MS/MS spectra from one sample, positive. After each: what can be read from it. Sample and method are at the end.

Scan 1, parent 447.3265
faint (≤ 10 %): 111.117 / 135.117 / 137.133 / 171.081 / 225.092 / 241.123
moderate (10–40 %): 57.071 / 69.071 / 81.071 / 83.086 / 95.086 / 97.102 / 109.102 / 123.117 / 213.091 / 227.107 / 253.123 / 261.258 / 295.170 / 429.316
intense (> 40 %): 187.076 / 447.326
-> C31H43O2+; most likely C31H42O2 as [M+H]+. No structure assigned. Retention time: 1072 s.
Structure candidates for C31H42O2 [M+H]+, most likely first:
CC(=CCCC(C)=CCC1=C(C)C(=O)c2ccccc2C1=O)CCC=C(C)CCCC(C)C (in silico): 12%
CC(C)=CCCC(C)=CCCC(C)=CCCC1(C)CCc2c(C)c(O)c3ccccc3c2O1: 4%
not listed: 84%
Peak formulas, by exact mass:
m/z 57.071 C4H9+
m/z 69.071 C5H9+
m/z 81.071 C6H9+
m/z 83.086 C6H11+
m/z 95.086 C7H11+
m/z 97.102 C7H13+
m/z 109.102 C8H13+
m/z 111.117 C8H15+
m/z 123.117 C9H15+
m/z 135.117 C10H15+
m/z 137.133 C10H17+
m/z 171.081 C12H11O+
m/z 187.076 C12H11O2+
m/z 213.091 C14H13O2+
m/z 225.092 C15H13O2+
m/z 227.107 C15H15O2+
m/z 241.123 C16H17O2+
m/z 253.123 C17H17O2+
m/z 261.258 C19H33+
m/z 295.170 C20H23O2+
m/z 429.316 C31H41O+
m/z 447.326 C31H43O2+ (precursor)

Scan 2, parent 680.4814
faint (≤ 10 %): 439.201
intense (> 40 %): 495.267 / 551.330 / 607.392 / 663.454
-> Ion formula C42H67NO4P+; adduct and structure open. Retention time: 1074 s.

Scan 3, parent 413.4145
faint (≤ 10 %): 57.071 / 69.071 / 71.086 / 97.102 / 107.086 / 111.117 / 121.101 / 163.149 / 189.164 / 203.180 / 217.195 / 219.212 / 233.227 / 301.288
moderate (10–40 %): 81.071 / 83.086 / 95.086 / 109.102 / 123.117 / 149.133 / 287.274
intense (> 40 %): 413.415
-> Ion formula probably C30H53+. Retention time: 1074 s.
Peak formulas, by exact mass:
m/z 57.071 C4H9+
m/z 69.071 C5H9+
m/z 71.086 C5H11+
m/z 81.071 C6H9+
m/z 83.086 C6H11+
m/z 95.086 C7H11+
m/z 97.102 C7H13+
m/z 107.086 C8H11+
m/z 109.102 C8H13+
m/z 111.117 C8H15+
m/z 121.101 C9H13+
m/z 123.117 C9H15+
m/z 149.133 C11H17+
m/z 163.149 C12H19+
m/z 189.164 C14H21+
m/z 203.180 C15H23+
m/z 217.195 C16H25+
m/z 219.212 C16H27+
m/z 233.227 C17H29+
m/z 287.274 C21H35+
m/z 413.415 C30H53+ (precursor)

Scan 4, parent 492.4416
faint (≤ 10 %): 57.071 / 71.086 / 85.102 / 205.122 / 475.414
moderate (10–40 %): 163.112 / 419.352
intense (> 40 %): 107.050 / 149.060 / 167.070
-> [M+NH4]+ of C31H54O3; a weak lead is octadecyl 3-(3-tert-butyl-4-hydroxyphenyl)propanoate, CCCCCCCCCCCCCCCCCCOC(=O)CCc1ccc(O)c(C(C)(C)C)c1 or something close to it. Likely class: Fatty Acyls. Retention time: 1075 s.
Structure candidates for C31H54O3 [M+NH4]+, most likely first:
octadecyl 3-(3-tert-butyl-4-hydroxyphenyl)propanoate, CCCCCCCCCCCCCCCCCCOC(=O)CCc1ccc(O)c(C(C)(C)C)c1: 41%
tetradecyl 3-(3,5-ditert-butyl-4-hydroxyphenyl)propanoate, CCCCCCCCCCCCCCOC(=O)CCc1cc(C(C)(C)C)c(O)c(C(C)(C)C)c1: 4%
not listed: 55%
Peak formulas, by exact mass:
m/z 57.071 C4H9+
m/z 107.050 C7H7O+
m/z 149.060 C9H9O2+
m/z 163.112 C11H15O+
m/z 167.070 C9H11O3+
m/z 205.122 C13H17O2+

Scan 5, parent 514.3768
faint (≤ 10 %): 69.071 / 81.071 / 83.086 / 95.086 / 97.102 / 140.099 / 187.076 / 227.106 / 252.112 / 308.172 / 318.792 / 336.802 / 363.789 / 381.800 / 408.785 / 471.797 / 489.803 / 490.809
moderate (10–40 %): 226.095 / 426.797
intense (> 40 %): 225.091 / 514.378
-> C36H49O2+; most likely C36H48O2 as [M+H]+. No structure assigned. The selected precursor is its M+1 isotope peak. Retention time: 1077 s.

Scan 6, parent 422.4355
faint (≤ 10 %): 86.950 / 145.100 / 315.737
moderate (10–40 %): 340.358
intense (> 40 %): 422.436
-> Ion formula probably C28H56NO+. Retention time: 1077 s.
Structure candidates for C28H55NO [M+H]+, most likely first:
N-cyclohexyldocosanamide, CCCCCCCCCCCCCCCCCCCCCC(=O)NC1CCCCC1: 35%
not listed: 65%
Peak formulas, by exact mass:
m/z 340.358 C22H46NO+
m/z 422.436 C28H56NO+ (precursor)

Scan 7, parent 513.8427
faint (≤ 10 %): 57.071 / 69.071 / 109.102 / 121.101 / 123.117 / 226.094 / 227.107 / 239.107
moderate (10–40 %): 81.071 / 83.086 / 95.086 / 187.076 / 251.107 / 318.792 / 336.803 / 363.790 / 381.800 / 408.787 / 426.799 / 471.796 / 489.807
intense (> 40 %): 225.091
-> Likely inorganic or metal-containing ion. A better scan would help confirm this. Retention time: 1077 s.

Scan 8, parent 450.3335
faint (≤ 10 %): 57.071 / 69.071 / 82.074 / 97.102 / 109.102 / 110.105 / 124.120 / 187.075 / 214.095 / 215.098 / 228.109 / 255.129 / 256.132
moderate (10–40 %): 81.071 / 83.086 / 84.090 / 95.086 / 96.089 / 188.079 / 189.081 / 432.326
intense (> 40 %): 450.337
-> By mass alone: 109.102 C8H13+, 97.102 C7H13+, 95.086 C7H11+, 83.086 C6H11+, 81.071 C6H9+. Retention time: 1078 s.

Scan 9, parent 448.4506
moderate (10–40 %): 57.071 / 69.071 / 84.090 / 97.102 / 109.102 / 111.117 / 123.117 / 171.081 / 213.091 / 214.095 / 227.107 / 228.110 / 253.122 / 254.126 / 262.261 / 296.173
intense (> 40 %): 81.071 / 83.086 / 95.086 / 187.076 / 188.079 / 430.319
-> By mass alone: 123.117 C9H15+, 111.117 C8H15+, 109.102 C8H13+, 97.102 C7H13+, 95.086 C7H11+, 83.086 C6H11+, 81.071 C6H9+. Retention time: 1078 s.

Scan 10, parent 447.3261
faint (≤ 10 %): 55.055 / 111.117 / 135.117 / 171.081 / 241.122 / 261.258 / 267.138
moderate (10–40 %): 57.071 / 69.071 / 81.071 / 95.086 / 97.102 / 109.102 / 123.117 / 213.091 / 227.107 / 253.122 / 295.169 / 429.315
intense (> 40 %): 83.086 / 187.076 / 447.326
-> C31H43O2+; most likely C31H42O2 as [M+H]+. No structure assigned. Likely class: Prenol lipids. Retention time: 1079 s.
Structure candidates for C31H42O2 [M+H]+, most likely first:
CC(=CCCC(C)=CCC1=C(C)C(=O)c2ccccc2C1=O)CCC=C(C)CCCC(C)C (in silico): 12%
CC(C)=CCCC(C)=CCCC(C)=CCCC1(C)CCc2c(C)c(O)c3ccccc3c2O1: 4%
not listed: 84%
Peak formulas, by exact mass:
m/z 55.055 C4H7+
m/z 57.071 C4H9+
m/z 69.071 C5H9+
m/z 81.071 C6H9+
m/z 83.086 C6H11+
m/z 95.086 C7H11+
m/z 97.102 C7H13+
m/z 109.102 C8H13+
m/z 111.117 C8H15+
m/z 123.117 C9H15+
m/z 135.117 C10H15+
m/z 171.081 C12H11O+
m/z 187.076 C12H11O2+
m/z 213.091 C14H13O2+
m/z 227.107 C15H15O2+
m/z 241.122 C16H17O2+
m/z 447.326 C31H43O2+ (precursor)

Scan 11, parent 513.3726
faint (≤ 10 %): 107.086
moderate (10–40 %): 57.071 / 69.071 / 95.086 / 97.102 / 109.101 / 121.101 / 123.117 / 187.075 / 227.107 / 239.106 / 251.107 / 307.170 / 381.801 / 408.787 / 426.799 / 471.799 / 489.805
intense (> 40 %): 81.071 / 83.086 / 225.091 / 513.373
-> [M+H]+ of C36H48O2; a weak lead is CC(C)=CCCC(C)=CCCC(C)=CCCC(C)=CCCC(C)=CCC1=C(C)C(=O)c2ccccc2C1=O or something close to it. Likely class: Prenol lipids. Retention time: 1079 s.
Structure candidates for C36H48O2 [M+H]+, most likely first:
CC(C)=CCCC(C)=CCCC(C)=CCCC(C)=CCCC(C)=CCC1=C(C)C(=O)c2ccccc2C1=O: 33%
not listed: 67%
Peak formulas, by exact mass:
m/z 57.071 C4H9+
m/z 69.071 C5H9+
m/z 81.071 C6H9+
m/z 83.086 C6H11+
m/z 95.086 C7H11+
m/z 97.102 C7H13+
m/z 107.086 C8H11+
m/z 109.101 C8H13+
m/z 121.101 C9H13+
m/z 123.117 C9H15+
m/z 187.075 C12H11O2+
m/z 225.091 C15H13O2+
m/z 227.107 C15H15O2+
m/z 251.107 C17H15O2+
m/z 307.170 C21H23O2+
m/z 513.373 C36H49O2+ (precursor)

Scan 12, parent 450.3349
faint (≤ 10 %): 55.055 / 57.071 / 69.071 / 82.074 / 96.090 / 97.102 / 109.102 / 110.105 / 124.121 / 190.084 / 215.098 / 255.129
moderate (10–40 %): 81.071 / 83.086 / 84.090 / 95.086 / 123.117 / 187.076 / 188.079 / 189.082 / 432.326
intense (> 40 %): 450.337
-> Neutral losses: H2O to 432.326. By mass alone: 123.117 C9H15+, 109.102 C8H13+, 97.102 C7H13+, 95.086 C7H11+, 83.086 C6H11+, 81.071 C6H9+. Retention time: 1079 s.

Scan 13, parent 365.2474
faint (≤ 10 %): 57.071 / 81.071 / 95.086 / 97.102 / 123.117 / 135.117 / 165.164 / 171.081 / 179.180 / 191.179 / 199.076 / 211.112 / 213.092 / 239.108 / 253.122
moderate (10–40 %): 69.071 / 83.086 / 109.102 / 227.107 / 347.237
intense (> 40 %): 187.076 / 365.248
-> Ion formula probably C25H33O2+. Retention time: 1079 s.
Peak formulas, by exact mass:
m/z 57.071 C4H9+
m/z 69.071 C5H9+
m/z 81.071 C6H9+
m/z 83.086 C6H11+
m/z 95.086 C7H11+
m/z 97.102 C7H13+
m/z 109.102 C8H13+
m/z 123.117 C9H15+
m/z 135.117 C10H15+
m/z 165.164 C12H21+
m/z 171.081 C12H11O+
m/z 179.180 C13H23+
m/z 187.076 C12H11O2+
m/z 199.076 C13H11O2+
m/z 211.112 C15H15O+
m/z 213.092 C14H13O2+
m/z 227.107 C15H15O2+
m/z 239.108 C16H15O2+
m/z 365.248 C25H33O2+ (precursor)

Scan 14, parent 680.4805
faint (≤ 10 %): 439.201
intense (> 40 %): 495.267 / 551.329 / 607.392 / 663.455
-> Ion formula C42H67NO4P+; adduct and structure open. Retention time: 1080 s.

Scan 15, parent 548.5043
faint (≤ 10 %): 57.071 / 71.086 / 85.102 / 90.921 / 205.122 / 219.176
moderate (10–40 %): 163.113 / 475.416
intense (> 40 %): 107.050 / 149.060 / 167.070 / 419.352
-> [M+NH4]+ of C35H62O3; probably Irganox 1076, CCCCCCCCCCCCCCCCCCOC(=O)CCc1cc(C(C)(C)C)c(O)c(C(C)(C)C)c1 or a near isomer. Likely class: Fatty Acyls. Retention time: 1081 s.
Structure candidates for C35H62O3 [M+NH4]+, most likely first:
Irganox 1076, CCCCCCCCCCCCCCCCCCOC(=O)CCc1cc(C(C)(C)C)c(O)c(C(C)(C)C)c1: 73%
octadecyl 3-(2,3-ditert-butyl-4-hydroxyphenyl)propanoate, CCCCCCCCCCCCCCCCCCOC(=O)CCc1ccc(O)c(C(C)(C)C)c1C(C)(C)C: 5%
not listed: 22%
Peak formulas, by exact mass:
m/z 57.071 C4H9+
m/z 71.086 C5H11+
m/z 107.050 C7H7O+
m/z 149.060 C9H9O2+
m/z 163.113 C11H15O+
m/z 167.070 C9H11O3+
m/z 205.122 C13H17O2+
m/z 475.416 C31H55O3+

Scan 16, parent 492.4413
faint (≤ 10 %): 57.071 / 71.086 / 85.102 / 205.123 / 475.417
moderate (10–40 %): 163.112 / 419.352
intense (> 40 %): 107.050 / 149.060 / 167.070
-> [M+NH4]+ of C31H54O3; a weak lead is octadecyl 3-(3-tert-butyl-4-hydroxyphenyl)propanoate, CCCCCCCCCCCCCCCCCCOC(=O)CCc1ccc(O)c(C(C)(C)C)c1 or something close to it. Likely class: Fatty Acyls. Retention time: 1083 s.
Structure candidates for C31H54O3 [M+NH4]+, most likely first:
octadecyl 3-(3-tert-butyl-4-hydroxyphenyl)propanoate, CCCCCCCCCCCCCCCCCCOC(=O)CCc1ccc(O)c(C(C)(C)C)c1: 41%
tetradecyl 3-(3,5-ditert-butyl-4-hydroxyphenyl)propanoate, CCCCCCCCCCCCCCOC(=O)CCc1cc(C(C)(C)C)c(O)c(C(C)(C)C)c1: 4%
not listed: 55%
Peak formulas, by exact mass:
m/z 57.071 C4H9+
m/z 71.086 C5H11+
m/z 85.102 C6H13+
m/z 107.050 C7H7O+
m/z 149.060 C9H9O2+
m/z 163.112 C11H15O+
m/z 167.070 C9H11O3+
m/z 205.123 C13H17O2+

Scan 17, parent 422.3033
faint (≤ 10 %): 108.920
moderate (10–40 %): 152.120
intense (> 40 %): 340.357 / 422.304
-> Ion formula probably C24H36N7+. Retention time: 1086 s.

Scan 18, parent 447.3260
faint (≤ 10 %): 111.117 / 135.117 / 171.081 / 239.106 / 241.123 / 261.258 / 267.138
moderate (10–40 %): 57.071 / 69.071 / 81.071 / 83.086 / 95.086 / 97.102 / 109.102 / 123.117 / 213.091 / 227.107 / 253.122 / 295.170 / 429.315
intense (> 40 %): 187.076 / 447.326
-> C31H43O2+; most likely C31H42O2 as [M+H]+. No structure assigned. Likely class: Prenol lipids. Retention time: 1086 s.
Structure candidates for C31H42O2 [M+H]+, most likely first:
CC(=CCCC(C)=CCC1=C(C)C(=O)c2ccccc2C1=O)CCC=C(C)CCCC(C)C (in silico): 12%
CC(C)=CCCC(C)=CCCC(C)=CCCC1(C)CCc2c(C)c(O)c3ccccc3c2O1: 4%
not listed: 84%
Peak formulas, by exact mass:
m/z 57.071 C4H9+
m/z 69.071 C5H9+
m/z 81.071 C6H9+
m/z 83.086 C6H11+
m/z 95.086 C7H11+
m/z 97.102 C7H13+
m/z 109.102 C8H13+
m/z 111.117 C8H15+
m/z 123.117 C9H15+
m/z 135.117 C10H15+
m/z 171.081 C12H11O+
m/z 187.076 C12H11O2+
m/z 213.091 C14H13O2+
m/z 241.123 C16H17O2+
m/z 447.326 C31H43O2+ (precursor)

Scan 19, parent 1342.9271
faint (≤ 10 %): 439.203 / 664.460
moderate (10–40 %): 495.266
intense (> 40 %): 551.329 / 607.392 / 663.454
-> Ion formula C84H130NO8P2+; adduct and structure open. This ion alone may not settle the call. Some main peaks are unassigned, so the spectrum may be mixed. Retention time: 1086 s.

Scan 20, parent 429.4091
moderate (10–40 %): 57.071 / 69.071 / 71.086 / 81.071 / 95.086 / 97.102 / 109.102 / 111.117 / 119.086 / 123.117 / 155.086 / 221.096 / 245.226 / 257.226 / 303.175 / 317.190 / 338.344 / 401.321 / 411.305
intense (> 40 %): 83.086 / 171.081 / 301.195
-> Ion formula C30H53O+; adduct and structure open. A better scan would help confirm this. Retention time: 1087 s.

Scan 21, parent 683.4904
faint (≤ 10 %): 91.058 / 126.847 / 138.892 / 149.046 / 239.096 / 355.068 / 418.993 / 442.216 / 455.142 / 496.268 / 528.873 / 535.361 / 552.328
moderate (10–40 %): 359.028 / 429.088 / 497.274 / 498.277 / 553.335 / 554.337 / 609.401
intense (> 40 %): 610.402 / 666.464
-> Likely siloxane background ion. A better scan would help confirm this. Retention time: 1088 s.

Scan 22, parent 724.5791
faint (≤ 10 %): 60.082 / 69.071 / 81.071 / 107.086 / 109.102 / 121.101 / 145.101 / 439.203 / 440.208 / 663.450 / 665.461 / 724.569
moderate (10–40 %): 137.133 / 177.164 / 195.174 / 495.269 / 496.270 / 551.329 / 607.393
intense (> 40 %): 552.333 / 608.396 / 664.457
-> By mass alone: 137.133 C10H17+, 121.101 C9H13+, 109.102 C8H13+, 81.071 C6H9+. Retention time: 1089 s.

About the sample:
Organism or sample type: Halapricum desulfurican
Mass spectrometer: Q Exactive
Strain: HSR12-1
Material: archaeal cells, intact polar lipids
Data set: Lipidome of archaea From Hypersaline Lakes1
Tags: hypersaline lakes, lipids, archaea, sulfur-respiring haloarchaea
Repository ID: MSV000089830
